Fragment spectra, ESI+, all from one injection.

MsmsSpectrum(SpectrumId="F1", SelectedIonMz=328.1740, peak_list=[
    (89.060, 106, "C4H9O2+"),
    (173.095, 166, "C12H13O+ (C4H13NO5 lost)"),
    (175.111, 95, "C12H15O+ (C4H11NO5 lost)"),
    (177.090, 247, "C11H13O2+ (C5H13NO4 lost)"),
    (181.085, 153, "C10H13O3+ (C6H13NO3 lost)"),
    (187.111, 177, "C13H15O+ (C3H11NO5 lost)"),
    (189.090, 178),
    (191.070, 159),
    (193.086, 102, "C11H13O3+ (C5H13NO3 lost)"),
    (201.090, 202, "C13H13O2+ (C3H13NO4 lost)"),
    (201.126, 101, "C14H17O+ (C2H9NO5 lost)"),
    (203.106, 92, "C13H15O2+ (C3H11NO4 lost)"),
    (205.086, 87),
    (205.122, 82, "C13H17O2+ (C3H9NO4 lost)"),
    (215.107, 92, "C14H15O2+ (C2H11NO4 lost)"),
    (219.101, 319, "C13H15O3+ (C3H11NO3 lost)"),
    (223.095, 91, "C12H15O4+ (C4H11NO2 lost)"),
    (229.122, 259, "C15H17O2+ (CH9NO4 lost)"),
    (233.080, 249, "C13H13O4+ (C3H13NO2 lost)"),
    (233.117, 199, "C14H17O3+ (C2H9NO3 lost)"),
    (247.096, 442, "C14H15O4+ (C2H11NO2 lost)"),
    (247.132, 368, "C15H19O3+ (CH7NO3 lost)"),
    (251.090, 231, "C13H15O5+ (C3H11NO lost)"),
    (257.116, 166, "C16H17O3+ (H9NO3 lost)"),
    (265.106, 526, "C14H17O5+ (C2H9NO lost)"),
    (265.141, 177),
    (275.095, 418),
    (275.125, 556),
    (279.086, 88),
    (283.116, 240, "C14H19O6+ (C2H7N lost)"),
    (293.067, 101),
    (293.100, 1000),
    (293.136, 650, "C16H21O5+ (H2O + NH3 lost)"),
    (311.111, 807),
    (311.147, 510, "C16H23O6+ (NH3 lost)"),
    (328.175, 184, "C16H26NO6+ (precursor)")
])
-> Ion C16H26NO6+, likely [M+NH4]+ of C16H22O6; structure open. It comes off at 241 s.

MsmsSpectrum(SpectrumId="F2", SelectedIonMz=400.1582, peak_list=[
    (109.064, 204, "C7H9O+"),
    (173.095, 199, "C12H13O+"),
    (181.085, 222, "C10H13O3+"),
    (185.095, 222, "C13H13O+"),
    (199.110, 200, "C14H15O+"),
    (203.105, 240, "C13H15O2+ (C5H11NO7 lost)"),
    (227.106, 204, "C15H15O2+ (C3H11NO7 lost)"),
    (259.095, 342, "C15H15O4+ (C3H11NO5 lost)"),
    (259.131, 329, "C16H19O3+ (C2H7NO6 lost)"),
    (269.115, 218),
    (273.111, 276, "C16H17O4+ (C2H9NO5 lost)"),
    (273.148, 246, "C17H21O3+ (CH5NO6 lost)"),
    (277.105, 210),
    (287.089, 229, "C16H15O5+ (C2H11NO4 lost)"),
    (287.126, 336, "C17H19O4+ (CH7NO5 lost)"),
    (291.121, 282, "C16H19O5+ (C2H7NO4 lost)"),
    (301.142, 312),
    (305.098, 385),
    (305.137, 346, "C17H21O5+ (CH5NO4 lost)"),
    (315.087, 148),
    (315.121, 229),
    (319.116, 424, "C17H19O6+ (CH7NO3 lost)"),
    (319.153, 371),
    (323.111, 227, "C16H19O7+ (C2H7NO2 lost)"),
    (329.137, 399),
    (333.095, 133, "C17H17O7+ (CH9NO2 lost)"),
    (333.131, 198),
    (337.127, 327, "C17H21O7+ (CH5NO2 lost)"),
    (337.164, 238),
    (347.111, 397, "C18H19O7+ (2 H2O + NH3 lost)"),
    (347.148, 727),
    (351.106, 190, "C17H19O8+ (CH7NO lost)"),
    (365.120, 798, "C18H21O8+ (H2O + NH3 lost)"),
    (365.159, 1000),
    (383.132, 339, "C18H23O9+ (NH3 lost)"),
    (383.171, 248)
])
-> Ion C18H26NO9+, likely [M+NH4]+ of C18H22O9; structure open. It comes off at 281 s.

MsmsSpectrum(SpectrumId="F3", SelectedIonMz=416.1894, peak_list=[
    (87.044, 59, "C4H7O2+"),
    (89.059, 378, "C4H9O2+"),
    (95.049, 62, "C6H7O+"),
    (109.065, 65, "C7H9O+"),
    (117.054, 1000, "C5H9O3+"),
    (133.085, 317, "C6H13O3+"),
    (175.073, 60),
    (177.112, 119, "C8H17O4+"),
    (205.085, 63, "C12H13O3+"),
    (215.107, 70, "C14H15O2+"),
    (219.101, 66, "C13H15O3+ (C6H15NO6 lost)"),
    (233.080, 67),
    (243.101, 70),
    (257.117, 67, "C16H17O3+ (C3H13NO6 lost)"),
    (271.095, 63, "C16H15O4+ (C3H15NO5 lost)"),
    (275.089, 72),
    (275.126, 114, "C16H19O4+ (C3H11NO5 lost)"),
    (285.111, 120, "C17H17O4+ (C2H13NO5 lost)"),
    (289.106, 103, "C16H17O5+ (C3H13NO4 lost)"),
    (289.141, 68),
    (303.084, 136, "C16H15O6+ (C3H15NO3 lost)"),
    (303.121, 115, "C17H19O5+ (C2H11NO4 lost)"),
    (307.117, 65, "C16H19O6+ (C3H11NO3 lost)"),
    (321.095, 66, "C16H17O7+ (C3H13NO2 lost)"),
    (321.131, 175, "C17H21O6+ (C2H9NO3 lost)"),
    (335.109, 120),
    (335.148, 204, "C18H23O6+ (CH7NO3 lost)"),
    (345.132, 126, "C19H21O6+ (H9NO3 lost)"),
    (349.128, 69, "C18H21O7+ (CH9NO2 lost)"),
    (353.122, 162, "C17H21O8+ (C2H9NO lost)"),
    (353.160, 69),
    (363.105, 126),
    (363.143, 271, "C19H23O7+ (2 H2O + NH3 lost)"),
    (381.111, 226),
    (381.157, 234),
    (399.218, 68)
])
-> Ion C19H30NO9+, likely [M+NH4]+ of C19H26O9; structure open. It comes off at 261 s.

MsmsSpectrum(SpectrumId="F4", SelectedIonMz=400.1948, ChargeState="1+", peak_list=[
    (123.080, 142, "C8H11O+"),
    (177.054, 137, "C10H9O3+"),
    (213.091, 235, "C14H13O2+ (C5H17NO6 lost)"),
    (217.086, 143, "C13H13O3+ (C6H17NO5 lost)"),
    (231.100, 250),
    (241.121, 255, "C16H17O2+ (C3H13NO6 lost)"),
    (245.116, 271),
    (255.101, 131, "C16H15O3+ (C3H15NO5 lost)"),
    (255.138, 136, "C17H19O2+ (C2H11NO6 lost)"),
    (259.096, 149),
    (259.134, 161),
    (273.111, 231, "C16H17O4+ (C3H13NO4 lost)"),
    (273.147, 243, "C17H21O3+ (C2H9NO5 lost)"),
    (277.107, 305),
    (287.091, 302, "C16H15O5+ (C3H15NO3 lost)"),
    (287.126, 343, "C17H19O4+ (C2H11NO4 lost)"),
    (291.122, 278, "C16H19O5+ (C3H11NO3 lost)"),
    (301.106, 255, "C17H17O5+ (C2H13NO3 lost)"),
    (301.143, 440, "C18H21O4+ (CH9NO4 lost)"),
    (305.100, 423, "C16H17O6+ (C3H13NO2 lost)"),
    (305.137, 286, "C17H21O5+ (C2H9NO3 lost)"),
    (315.122, 138, "C18H19O5+ (CH11NO3 lost)"),
    (319.117, 421, "C17H19O6+ (C2H11NO2 lost)"),
    (319.153, 490, "C18H23O5+ (CH7NO3 lost)"),
    (323.112, 206, "C16H19O7+ (C3H11NO lost)"),
    (329.138, 337, "C19H21O5+ (H9NO3 lost)"),
    (333.096, 273),
    (333.133, 219, "C18H21O6+ (CH9NO2 lost)"),
    (337.128, 493, "C17H21O7+ (C2H9NO lost)"),
    (337.163, 234, "C18H25O6+ (CH5NO2 lost)"),
    (347.111, 491),
    (347.149, 767),
    (351.106, 139),
    (365.121, 852),
    (365.160, 1000),
    (383.170, 310)
])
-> Ion C19H30NO8+, likely [M+NH4]+ of C19H26O8; structure open. It comes off at 275 s.

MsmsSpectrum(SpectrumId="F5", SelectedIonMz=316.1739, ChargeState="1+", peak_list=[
    (95.049, 165, "C6H7O+"),
    (105.069, 158, "C8H9+"),
    (119.085, 161, "C9H11+ (C6H15NO6 lost)"),
    (125.059, 159, "C7H9O2+ (C8H17NO4 lost)"),
    (133.100, 165, "C10H13+ (C5H13NO6 lost)"),
    (147.080, 169, "C10H11O+ (C5H15NO5 lost)"),
    (151.075, 163, "C9H11O2+ (C6H15NO4 lost)"),
    (165.090, 218, "C10H13O2+ (C5H13NO4 lost)"),
    (175.075, 255),
    (175.111, 271, "C12H15O+ (C3H11NO5 lost)"),
    (177.091, 285),
    (179.070, 164),
    (189.090, 180, "C12H13O2+ (C3H13NO4 lost)"),
    (191.105, 212, "C12H15O2+ (C3H11NO4 lost)"),
    (193.086, 282),
    (193.122, 170, "C12H17O2+ (C3H9NO4 lost)"),
    (203.106, 166, "C13H15O2+ (C2H11NO4 lost)"),
    (207.101, 246, "C12H15O3+ (C3H11NO3 lost)"),
    (217.085, 160, "C13H13O3+ (C2H13NO3 lost)"),
    (217.121, 424, "C14H17O2+ (CH9NO4 lost)"),
    (219.101, 189, "C13H15O3+ (C2H11NO3 lost)"),
    (221.081, 342),
    (221.116, 262, "C13H17O3+ (C2H9NO3 lost)"),
    (235.096, 479, "C13H15O4+ (C2H11NO2 lost)"),
    (235.132, 416, "C14H19O3+ (CH7NO3 lost)"),
    (239.090, 410, "C12H15O5+ (C3H11NO lost)"),
    (245.116, 271, "C15H17O3+ (H9NO3 lost)"),
    (249.075, 202),
    (253.106, 578, "C13H17O5+ (C2H9NO lost)"),
    (253.142, 231, "C14H21O4+ (CH5NO2 lost)"),
    (263.092, 413),
    (263.126, 759, "C15H19O4+ (2 H2O + NH3 lost)"),
    (281.101, 1000),
    (281.137, 847, "C15H21O5+ (H2O + NH3 lost)"),
    (299.111, 687),
    (299.147, 348, "C15H23O6+ (NH3 lost)")
])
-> Ion C15H26NO6+, likely [M+NH4]+ of C15H22O6; structure open. It comes off at 251 s.

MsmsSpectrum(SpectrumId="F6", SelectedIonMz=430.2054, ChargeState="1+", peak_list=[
    (95.049, 231, "C6H7O+"),
    (109.064, 455, "C7H9O+"),
    (121.064, 246, "C8H9O+"),
    (149.060, 225, "C9H9O2+"),
    (161.095, 262, "C11H13O+"),
    (167.070, 247, "C9H11O3+"),
    (173.095, 218, "C12H13O+"),
    (177.090, 237, "C11H13O2+"),
    (181.085, 260, "C10H13O3+"),
    (187.111, 241, "C13H15O+"),
    (189.090, 268, "C12H13O2+"),
    (193.085, 218, "C11H13O3+"),
    (205.084, 242, "C12H13O3+"),
    (222.075, 789, "C11H12NO4+"),
    (243.100, 234),
    (245.116, 249),
    (261.109, 429),
    (271.095, 218),
    (275.127, 273),
    (317.100, 417, "C17H17O6+ (C3H15NO3 lost)"),
    (317.137, 558, "C18H21O5+ (C2H11NO4 lost)"),
    (331.116, 418, "C18H19O6+ (C2H13NO3 lost)"),
    (331.152, 213, "C19H23O5+ (CH9NO4 lost)"),
    (335.110, 590, "C17H19O7+ (C3H13NO2 lost)"),
    (335.148, 425, "C18H23O6+ (C2H9NO3 lost)"),
    (349.126, 469, "C18H21O7+ (C2H11NO2 lost)"),
    (349.164, 550, "C19H25O6+ (CH7NO3 lost)"),
    (359.146, 414, "C20H23O6+ (H9NO3 lost)"),
    (363.106, 449),
    (363.144, 277),
    (367.136, 611, "C18H23O8+ (C2H9NO lost)"),
    (377.120, 584),
    (377.158, 779, "C20H25O7+ (2 H2O + NH3 lost)"),
    (395.127, 1000),
    (395.170, 643),
    (413.141, 265)
])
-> Best ion formula, uncertain: C20H32NO9+. It comes off at 289 s.

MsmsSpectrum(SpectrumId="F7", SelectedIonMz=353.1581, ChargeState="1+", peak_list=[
    (107.085, 172, "C8H11+"),
    (123.080, 189, "C8H11O+"),
    (135.079, 206, "C9H11O+"),
    (137.059, 201, "C8H9O2+"),
    (149.059, 165, "C9H9O2+"),
    (159.080, 206, "C11H11O+ (C7H14O6 lost)"),
    (159.116, 172, "C12H15+ (C6H10O7 lost)"),
    (167.070, 179, "C9H11O3+ (C9H14O4 lost)"),
    (173.095, 223, "C12H13O+ (C6H12O6 lost)"),
    (175.075, 212, "C11H11O2+ (C7H14O5 lost)"),
    (187.111, 293, "C13H15O+ (C5H10O6 lost)"),
    (191.106, 181, "C12H15O2+ (C6H10O5 lost)"),
    (201.091, 194, "C13H13O2+ (C5H12O5 lost)"),
    (215.106, 276, "C14H15O2+ (C4H10O5 lost)"),
    (219.101, 249, "C13H15O3+ (C5H10O4 lost)"),
    (229.121, 214, "C15H17O2+ (C3H8O5 lost)"),
    (231.101, 246, "C14H15O3+ (C4H10O4 lost)"),
    (233.080, 250, "C13H13O4+ (C5H12O3 lost)"),
    (233.116, 184, "C14H17O3+ (C4H8O4 lost)"),
    (243.101, 185, "C15H15O3+ (C3H10O4 lost)"),
    (247.095, 178, "C14H15O4+ (C4H10O3 lost)"),
    (247.132, 199, "C15H19O3+ (C3H6O4 lost)"),
    (257.116, 260, "C16H17O3+ (C2H8O4 lost)"),
    (261.074, 174),
    (261.111, 223, "C15H17O4+ (C3H8O3 lost)"),
    (261.147, 199, "C16H21O3+ (C2H4O4 lost)"),
    (271.131, 250, "C17H19O3+ (CH6O4 lost)"),
    (275.091, 194, "C15H15O5+ (C3H10O2 lost)"),
    (275.127, 255, "C16H19O4+ (C2H6O3 lost)"),
    (289.143, 360, "C17H21O4+ (CH2O2 + H2O lost)"),
    (293.101, 175, "C15H17O6+ (C3H8O lost)"),
    (307.151, 166),
    (317.137, 408, "C18H21O5+ (2 H2O lost)"),
    (335.109, 281),
    (335.146, 488),
    (353.157, 1000, "C18H25O7+ (precursor)")
])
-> Ion C18H25O7+, likely [M+H]+ of C18H24O7; structure open. It comes off at 294 s.
Chance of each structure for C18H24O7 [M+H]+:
- 6% CC1C(=O)OC2CC34C5CC(C(C)(C)C)C3C(O)OC4(C(=O)O5)C21O
- 4% C=C(C)C1C2OC(=O)C1C1(O)C3OC3C3(CCC(C)(O)O3)C1(C)C2O
- 90% something else

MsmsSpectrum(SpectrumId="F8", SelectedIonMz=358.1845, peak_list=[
    (139.075, 169, "C8H11O2+"),
    (151.075, 200, "C9H11O2+"),
    (165.054, 173, "C9H9O3+ (C8H19NO4 lost)"),
    (175.075, 227, "C11H11O2+ (C6H17NO5 lost)"),
    (177.090, 162, "C11H13O2+ (C6H15NO5 lost)"),
    (189.090, 272, "C12H13O2+ (C5H15NO5 lost)"),
    (193.084, 214, "C11H13O3+ (C6H15NO4 lost)"),
    (203.070, 156),
    (203.106, 177),
    (207.101, 182, "C12H15O3+ (C5H13NO4 lost)"),
    (217.085, 257),
    (219.102, 160),
    (231.101, 271, "C14H15O3+ (C3H13NO4 lost)"),
    (235.096, 280),
    (245.081, 301, "C14H13O4+ (C3H15NO3 lost)"),
    (245.116, 201, "C15H17O3+ (C2H11NO4 lost)"),
    (249.111, 257, "C14H17O4+ (C3H11NO3 lost)"),
    (259.096, 213, "C15H15O4+ (C2H13NO3 lost)"),
    (259.132, 229, "C16H19O3+ (CH9NO4 lost)"),
    (263.091, 467, "C14H15O5+ (C3H13NO2 lost)"),
    (263.127, 189, "C15H19O4+ (C2H9NO3 lost)"),
    (277.105, 414, "C15H17O5+ (C2H11NO2 lost)"),
    (277.141, 259, "C16H21O4+ (CH7NO3 lost)"),
    (281.101, 285, "C14H17O6+ (C3H11NO lost)"),
    (287.089, 179),
    (287.126, 222, "C17H19O4+ (H9NO3 lost)"),
    (295.082, 143),
    (295.116, 562, "C15H19O6+ (C2H9NO lost)"),
    (295.152, 153, "C16H23O5+ (CH5NO2 lost)"),
    (305.100, 511),
    (305.136, 571, "C17H21O5+ (2 H2O + NH3 lost)"),
    (323.073, 159),
    (323.111, 1000),
    (323.147, 605, "C17H23O6+ (H2O + NH3 lost)"),
    (341.121, 510),
    (341.159, 246, "C17H25O7+ (NH3 lost)")
])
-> Ion C17H28NO7+, likely [M+NH4]+ of C17H24O7; structure open. It comes off at 242 s.

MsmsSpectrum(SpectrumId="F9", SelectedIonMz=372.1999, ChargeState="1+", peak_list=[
    (123.080, 128, "C8H11O+"),
    (147.079, 117, "C10H11O+"),
    (173.096, 163, "C12H13O+ (C6H17NO6 lost)"),
    (175.111, 162, "C12H15O+ (C6H15NO6 lost)"),
    (177.090, 128, "C11H13O2+ (C7H17NO5 lost)"),
    (189.090, 161, "C12H13O2+ (C6H17NO5 lost)"),
    (203.106, 174, "C13H15O2+ (C5H15NO5 lost)"),
    (213.091, 124),
    (217.085, 161),
    (231.101, 284),
    (231.137, 146, "C15H19O2+ (C3H11NO5 lost)"),
    (235.096, 119),
    (245.116, 241, "C15H17O3+ (C3H13NO4 lost)"),
    (249.111, 211),
    (259.096, 175, "C15H15O4+ (C3H15NO3 lost)"),
    (259.132, 136, "C16H19O3+ (C2H11NO4 lost)"),
    (263.090, 202),
    (263.127, 174, "C15H19O4+ (C3H11NO3 lost)"),
    (273.111, 195, "C16H17O4+ (C2H13NO3 lost)"),
    (273.147, 139, "C17H21O3+ (CH9NO4 lost)"),
    (277.105, 379, "C15H17O5+ (C3H13NO2 lost)"),
    (277.141, 137, "C16H21O4+ (C2H9NO3 lost)"),
    (291.121, 500, "C16H19O5+ (C2H11NO2 lost)"),
    (291.157, 187),
    (295.116, 194, "C15H19O6+ (C3H11NO lost)"),
    (301.105, 161),
    (301.142, 142, "C18H21O4+ (H9NO3 lost)"),
    (305.100, 210),
    (309.131, 347, "C16H21O6+ (C2H9NO lost)"),
    (319.116, 464),
    (319.153, 363, "C18H23O5+ (2 H2O + NH3 lost)"),
    (323.111, 153),
    (337.089, 182),
    (337.126, 1000),
    (337.163, 332, "C18H25O6+ (H2O + NH3 lost)"),
    (355.137, 360)
])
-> Composition C18H30NO7+; not identified further. It comes off at 271 s.

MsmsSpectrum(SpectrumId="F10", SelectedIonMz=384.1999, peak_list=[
    (145.101, 138, "C11H13+"),
    (151.075, 260, "C9H11O2+"),
    (173.096, 229, "C12H13O+"),
    (183.116, 127, "C14H15+"),
    (185.095, 236, "C13H13O+ (C6H17NO6 lost)"),
    (201.090, 237, "C13H13O2+ (C6H17NO5 lost)"),
    (227.106, 234),
    (229.085, 209),
    (229.122, 138),
    (243.100, 298),
    (243.137, 329, "C16H19O2+ (C3H11NO5 lost)"),
    (247.096, 133),
    (253.121, 237, "C17H17O2+ (C2H13NO5 lost)"),
    (257.115, 303, "C16H17O3+ (C3H13NO4 lost)"),
    (261.111, 281),
    (271.096, 283, "C16H15O4+ (C3H15NO3 lost)"),
    (271.132, 264, "C17H19O3+ (C2H11NO4 lost)"),
    (275.127, 296, "C16H19O4+ (C3H11NO3 lost)"),
    (285.111, 338, "C17H17O4+ (C2H13NO3 lost)"),
    (285.148, 291, "C18H21O3+ (CH9NO4 lost)"),
    (289.106, 339, "C16H17O5+ (C3H13NO2 lost)"),
    (289.142, 317, "C17H21O4+ (C2H9NO3 lost)"),
    (303.121, 686, "C17H19O5+ (C2H11NO2 lost)"),
    (303.156, 469),
    (307.116, 328, "C16H19O6+ (C3H11NO lost)"),
    (313.142, 372, "C19H21O4+ (H9NO3 lost)"),
    (321.132, 441, "C17H21O6+ (C2H9NO lost)"),
    (321.169, 267, "C18H25O5+ (CH5NO2 lost)"),
    (331.116, 433),
    (331.153, 632, "C19H23O5+ (2 H2O + NH3 lost)"),
    (335.112, 126),
    (349.089, 236),
    (349.126, 1000),
    (349.164, 663, "C19H25O6+ (H2O + NH3 lost)"),
    (367.136, 583),
    (367.178, 408)
])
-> Ion C19H30NO7+, likely [M+NH4]+ of C19H26O7; structure open. It comes off at 292 s.

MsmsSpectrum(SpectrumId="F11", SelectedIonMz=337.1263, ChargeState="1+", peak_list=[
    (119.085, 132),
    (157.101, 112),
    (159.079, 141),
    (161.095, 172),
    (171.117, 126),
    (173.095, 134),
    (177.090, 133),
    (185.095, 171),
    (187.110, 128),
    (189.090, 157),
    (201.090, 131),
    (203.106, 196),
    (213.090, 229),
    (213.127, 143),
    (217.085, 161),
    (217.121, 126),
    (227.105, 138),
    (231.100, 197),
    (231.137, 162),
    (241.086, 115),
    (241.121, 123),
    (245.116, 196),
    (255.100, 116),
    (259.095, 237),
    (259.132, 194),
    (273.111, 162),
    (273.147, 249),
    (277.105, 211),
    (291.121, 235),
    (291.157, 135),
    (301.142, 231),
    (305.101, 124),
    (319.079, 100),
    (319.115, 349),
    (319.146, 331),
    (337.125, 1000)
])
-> Losses from the precursor: H2O to 319.115, CH2O2 to 291.121, C2H4O2 to 277.105, C6H8O6 to 161.095. Low-mass fragments fit 171.117 C13H15+, 157.101 C12H13+, 119.085 C9H11+. It comes off at 293 s.

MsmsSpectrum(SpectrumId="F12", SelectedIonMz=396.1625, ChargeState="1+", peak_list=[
    (187.074, 101, "C12H11O2+"),
    (187.112, 114, "C13H15O+"),
    (197.096, 102, "C14H13O+ (C5H13NO7 lost)"),
    (205.085, 100, "C12H13O3+ (C7H13NO5 lost)"),
    (211.110, 99, "C15H15O+ (C4H11NO7 lost)"),
    (213.090, 96, "C14H13O2+ (C5H13NO6 lost)"),
    (225.127, 119, "C16H17O+ (C3H9NO7 lost)"),
    (229.085, 120, "C14H13O3+ (C5H13NO5 lost)"),
    (229.121, 125, "C15H17O2+ (C4H9NO6 lost)"),
    (231.100, 120, "C14H15O3+ (C5H11NO5 lost)"),
    (257.116, 301, "C16H17O3+ (C3H9NO5 lost)"),
    (267.100, 96, "C17H15O3+ (C2H11NO5 lost)"),
    (271.132, 257, "C17H19O3+ (C2H7NO5 lost)"),
    (275.091, 99, "C15H15O5+ (C4H11NO3 lost)"),
    (275.127, 230, "C16H19O4+ (C3H7NO4 lost)"),
    (285.111, 192, "C17H17O4+ (C2H9NO4 lost)"),
    (289.142, 253, "C17H21O4+ (C2H5NO4 lost)"),
    (299.092, 104),
    (299.126, 438, "C18H19O4+ (CH7NO4 lost)"),
    (299.158, 126),
    (303.084, 218, "C16H15O6+ (C3H11NO2 lost)"),
    (303.121, 230, "C17H19O5+ (C2H7NO3 lost)"),
    (317.100, 204, "C17H17O6+ (C2H9NO2 lost)"),
    (317.136, 417, "C18H21O5+ (CH5NO3 lost)"),
    (321.132, 280, "C17H21O6+ (C2H5NO2 lost)"),
    (327.121, 181),
    (335.110, 196, "C17H19O7+ (C2H7NO lost)"),
    (335.147, 533, "C18H23O6+ (CH3NO2 lost)"),
    (345.096, 138),
    (345.132, 625),
    (345.168, 191),
    (363.104, 239),
    (363.142, 1000),
    (363.180, 205),
    (381.112, 93),
    (381.156, 406)
])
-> Best ion formula, uncertain: C19H26NO8+. It comes off at 270 s.

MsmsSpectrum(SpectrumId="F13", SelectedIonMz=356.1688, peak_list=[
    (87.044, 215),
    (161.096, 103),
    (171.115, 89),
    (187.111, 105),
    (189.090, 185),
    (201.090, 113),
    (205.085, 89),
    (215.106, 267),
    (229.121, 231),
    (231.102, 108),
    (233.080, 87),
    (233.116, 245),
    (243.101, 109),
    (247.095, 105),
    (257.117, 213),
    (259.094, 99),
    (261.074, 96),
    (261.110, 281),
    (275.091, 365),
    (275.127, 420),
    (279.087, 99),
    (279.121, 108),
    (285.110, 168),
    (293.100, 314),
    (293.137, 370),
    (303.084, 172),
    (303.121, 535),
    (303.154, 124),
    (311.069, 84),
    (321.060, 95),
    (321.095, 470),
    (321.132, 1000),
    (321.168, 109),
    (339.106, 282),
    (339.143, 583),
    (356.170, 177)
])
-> Probably not a sample metabolite as such: calcium adduct ion, CaC13H32O8+. It comes off at 243 s.

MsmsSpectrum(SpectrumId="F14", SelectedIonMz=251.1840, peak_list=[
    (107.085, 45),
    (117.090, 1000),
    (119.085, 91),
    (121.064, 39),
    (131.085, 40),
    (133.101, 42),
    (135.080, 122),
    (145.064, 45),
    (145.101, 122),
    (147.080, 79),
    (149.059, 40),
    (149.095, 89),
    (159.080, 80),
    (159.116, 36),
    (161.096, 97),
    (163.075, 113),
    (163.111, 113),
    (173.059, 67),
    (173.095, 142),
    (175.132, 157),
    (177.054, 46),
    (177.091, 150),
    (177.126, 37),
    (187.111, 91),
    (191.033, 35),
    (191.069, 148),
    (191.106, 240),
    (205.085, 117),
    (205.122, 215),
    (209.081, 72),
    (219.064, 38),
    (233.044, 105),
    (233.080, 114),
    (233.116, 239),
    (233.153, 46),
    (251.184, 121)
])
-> Ion C12H27O5+, likely [M+H]+ of C12H26O5; structure open. It comes off at 267 s.

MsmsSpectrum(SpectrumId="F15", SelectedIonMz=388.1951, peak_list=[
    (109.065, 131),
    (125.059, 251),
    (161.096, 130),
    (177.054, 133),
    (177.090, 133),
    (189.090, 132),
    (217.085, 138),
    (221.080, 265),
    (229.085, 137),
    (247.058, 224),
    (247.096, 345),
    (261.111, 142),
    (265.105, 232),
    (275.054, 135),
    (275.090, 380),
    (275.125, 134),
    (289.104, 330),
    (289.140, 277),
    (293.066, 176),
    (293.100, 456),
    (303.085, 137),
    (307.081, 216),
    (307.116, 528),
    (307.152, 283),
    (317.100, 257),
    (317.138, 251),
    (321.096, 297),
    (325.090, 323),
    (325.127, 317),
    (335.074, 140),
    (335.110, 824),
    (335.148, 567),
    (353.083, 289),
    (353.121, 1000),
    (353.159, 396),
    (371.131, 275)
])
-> Losses from the precursor: H2O + NH3 to 353.159. Low-mass fragments fit 125.059 C7H9O2+, 109.065 C7H9O+. It comes off at 232 s.

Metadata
Source given for the study: environmental samples
Acquired on: Q Exactive
Run details: extract: solid phase extraction (PPL), methanol; method: C18 reverse phase, positive mode, Q Exactive; material: soil dissolved organic matter; setting: Amazon rain-forest soil
Study: Soil DOM
Repository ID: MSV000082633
